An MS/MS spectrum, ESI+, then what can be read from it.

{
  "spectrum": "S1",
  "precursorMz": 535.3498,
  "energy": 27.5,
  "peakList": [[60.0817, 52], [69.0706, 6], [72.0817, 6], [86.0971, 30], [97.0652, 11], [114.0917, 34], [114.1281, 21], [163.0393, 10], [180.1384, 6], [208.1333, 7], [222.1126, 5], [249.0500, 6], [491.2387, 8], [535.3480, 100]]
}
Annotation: By mass alone: 114.1281 C7H16N+, 114.0917 C6H12NO+, 97.0652 C6H9O+, 86.0971 C5H12N+.

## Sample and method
Source given for the study: Selaginella moellendorffii
Instrument: Q Exactive
Title: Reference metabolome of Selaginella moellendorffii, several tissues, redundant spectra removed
